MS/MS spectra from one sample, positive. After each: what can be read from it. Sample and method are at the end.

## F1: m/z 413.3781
57.070:2.5% 69.070:2.4% 71.086:1.6% 81.070:2.0% 83.086:1.9% 85.101:1.3% 95.086:2.0% 97.101:1.7% 109.101:1.5% 111.117:1.3% 119.086:2.3% 121.101:2.0% 135.044:1.4% 149.096:100.0% [C10H13O+] 150.100:12.1% 151.076:3.5% 161.096:1.6% 163.112:1.1% 165.091:1.7% 174.104:2.7% 175.112:11.1% [C12H15O+] 176.115:1.1% 189.128:85.8% [C13H17O+] 190.131:11.9% 191.107:1.1% 203.144:6.7% [C14H19O+] 204.147:1.1% 217.159:1.1% 345.238:6.3% 413.380:4.6% [C29H49O+ precursor]
Result: [M+H-H2O]+ of C29H50O2; a weak lead is alpha-Tocopherol, Cc1c(C)c2c(c(C)c1O)CCC(C)(CCCC(C)CCCC(C)CCCC(C)C)O2 or something close to it. Likely class: Prenol lipids. Retention 6.6 min.
Ranked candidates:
  0.60 alpha-Tocopherol, Cc1c(C)c2c(c(C)c1O)CCC(C)(CCCC(C)CCCC(C)CCCC(C)C)O2 as [M+H-H2O]+
  0.04 2,5,7,8-tetramethyl-2-(4,8,12-trimethyltridecyl)chromene, Cc1cc(C)c2c(c1C)OC(C)(CCCC(C)CCCC(C)CCCC(C)C)C=C2 as [M+H]+ (in silico)
  0.03 2-hexadecyl-2,5,7,8-tetramethyl-3,4-dihydrochromen-6-ol, CCCCCCCCCCCCCCCCC1(C)CCc2c(C)c(O)c(C)c(C)c2O1 as [M+H-H2O]+
  0.03 Cc1cc(C)c2c(c1C)OC(C)(CCCC(C)CCCC(C)CCCC(C)C)C(O)C2 as [M+H-H2O]+
  0.03 Cc1c(C)c2c(c(C)c1O)CC(C)(CCCC(C)CCCC(C)CCCC(C)C)OC2 as [M+H-H2O]+
  0.27 something else

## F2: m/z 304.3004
55.055:1.3% [C4H7+] 57.070:4.2% [C4H9+] 67.055:1.3% [C5H7+] 69.070:2.5% [C5H9+] 71.086:1.7% [C5H11+] 80.050:19.0% [C5H6N+] 80.872:1.0% 81.070:1.3% [C6H9+] 81.880:0.9% 85.101:1.1% [C6H13+] 89.060:2.2% 90.977:18.2% 91.054:0.9% [C7H7+] 91.864:1.1% 91.887:1.6% 93.070:1.5% [C7H9+] 95.086:2.8% [C7H11+] 97.021:0.8% 100.948:0.8% 107.070:2.0% 107.086:1.5% [C8H11+] 109.101:1.2% [C8H13+] 113.060:1.2% 119.086:1.9% [C9H11+] 121.102:1.4% [C9H13+] 123.080:1.3% 131.114:0.9% 135.117:1.1% [C10H15+] 139.112:0.9% 153.003:1.0% 159.108:1.0% 180.102:3.8% 286.238:1.0% 304.300:100.0% [C21H38N+ precursor]
Result: [M]+ of C21H38N; a weak lead is Cetylpyridinium, CCCCCCCCCCCCCCCC[n+]1ccccc1 or something close to it. Likely class: Pyridines and derivatives. Retention 6.7 min.
Ranked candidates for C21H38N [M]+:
  0.63 Cetylpyridinium, CCCCCCCCCCCCCCCC[n+]1ccccc1
  0.37 something else

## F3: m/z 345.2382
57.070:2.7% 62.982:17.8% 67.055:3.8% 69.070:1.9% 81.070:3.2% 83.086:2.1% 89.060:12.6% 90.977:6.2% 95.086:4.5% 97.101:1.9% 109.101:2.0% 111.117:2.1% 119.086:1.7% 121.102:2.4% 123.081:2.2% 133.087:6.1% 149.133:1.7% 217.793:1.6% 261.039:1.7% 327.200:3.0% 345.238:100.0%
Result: Low-mass fragments fit 149.133 C11H17+, 133.087 C6H13O3+, 123.081 C8H11O+, 121.102 C9H13+, 119.086 C9H11+, 111.117 C8H15+, 109.101 C8H13+, 97.101 C7H13+, 95.086 C7H11+, 89.060 C4H9O2+, 83.086 C6H11+, 81.070 C6H9+, 69.070 C5H9+, 67.055 C5H7+, 57.070 C4H9+. No formula scored well. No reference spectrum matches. Retention 6.6 min.

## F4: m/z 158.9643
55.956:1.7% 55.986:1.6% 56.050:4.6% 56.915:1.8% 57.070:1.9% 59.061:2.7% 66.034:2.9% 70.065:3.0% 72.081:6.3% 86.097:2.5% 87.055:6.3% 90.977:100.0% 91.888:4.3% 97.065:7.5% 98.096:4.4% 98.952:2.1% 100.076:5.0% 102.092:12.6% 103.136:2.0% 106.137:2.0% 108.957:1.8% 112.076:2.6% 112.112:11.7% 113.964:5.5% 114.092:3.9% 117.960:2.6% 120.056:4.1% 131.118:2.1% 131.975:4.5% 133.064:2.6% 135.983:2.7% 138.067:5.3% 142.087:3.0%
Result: No formula scored well. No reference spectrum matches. Retention 6.6 min.

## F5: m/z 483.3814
53.929:2.4% 57.070:5.0% [C4H9+] 60.045:2.6% 60.081:2.1% 62.982:4.2% 69.070:5.8% [C5H9+] 71.086:5.7% [C5H11+] 81.070:7.3% [C6H9+] 83.086:2.6% [C6H11+] 84.924:1.9% 85.029:31.7% [C4H5O2+] 85.101:2.2% [C6H13+] 89.060:16.9% 91.887:3.2% 91.890:2.1% 93.070:2.2% [C7H9+] 95.086:5.1% [C7H11+] 97.101:2.5% [C7H13+] 107.086:3.4% [C8H11+] 109.101:2.5% [C8H13+] 121.101:3.7% [C9H13+] 123.117:2.1% [C9H15+] 133.086:6.7% 135.117:3.8% [C10H15+] 138.092:3.3% 149.096:2.5% [C10H13O+] 156.102:2.5% 164.028:2.2% 165.091:2.5% [C10H13O2+] 321.277:19.5% [C19H38NaO2+] 322.280:3.9% 345.237:4.4% 347.244:4.1% 453.371:15.9% [C29H50NaO2+] 454.374:6.4% 483.381:100.0% [C30H52NaO3+ precursor]
Result: Best ion formula, uncertain: C30H52NaO3+. Retention 6.7 min.

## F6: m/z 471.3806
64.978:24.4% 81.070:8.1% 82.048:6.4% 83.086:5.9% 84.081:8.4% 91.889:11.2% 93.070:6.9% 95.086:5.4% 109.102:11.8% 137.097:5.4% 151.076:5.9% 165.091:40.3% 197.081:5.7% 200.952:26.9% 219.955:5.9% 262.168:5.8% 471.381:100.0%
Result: Low-mass fragments fit 165.091 C10H13O2+, 151.076 C9H11O2+, 137.097 C9H13O+, 109.102 C8H13+, 95.086 C7H11+, 93.070 C7H9+, 84.081 C5H10N+, 83.086 C6H11+, 81.070 C6H9+. No formula scored well. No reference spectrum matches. Retention 6.6 min.

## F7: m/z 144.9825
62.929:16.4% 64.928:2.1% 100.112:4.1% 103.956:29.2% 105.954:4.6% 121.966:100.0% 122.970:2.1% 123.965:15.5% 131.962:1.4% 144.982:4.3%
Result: Likely inorganic or metal-containing ion. Retention 6.7 min.

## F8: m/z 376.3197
55.055:2.8% 57.070:11.7% [C4H9+] 69.070:3.4% [C5H9+] 71.086:5.5% [C5H11+] 81.070:4.6% [C6H9+] 83.086:3.7% [C6H11+] 85.065:2.9% 85.101:5.5% [C6H13+] 89.060:7.6% 91.054:3.0% 95.049:4.7% [C6H7O+] 95.086:5.5% [C7H11+] 97.065:4.6% [C6H9O+] 98.048:3.4% 121.065:58.0% [C8H9O+] 122.068:6.1% 137.121:3.5% 138.092:72.1% [C8H12NO+] 139.095:6.2% 151.097:8.9% 174.990:4.0% 185.012:4.8% 189.006:9.4% 195.123:3.7% 262.709:3.6% 267.090:4.6% 333.151:12.9% 335.167:76.7% 336.171:16.9% 337.168:11.2% 353.177:13.9% 362.335:3.5% 376.319:100.0% [C22H43NNaO2+ precursor]
Result: Best ion formula, uncertain: C22H43NNaO2+. Another ion of the same compound would help confirm this. Retention 6.7 min.

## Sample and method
Organism or sample type: Homo sapiens
Mass spectrometer: Q Exactive
Study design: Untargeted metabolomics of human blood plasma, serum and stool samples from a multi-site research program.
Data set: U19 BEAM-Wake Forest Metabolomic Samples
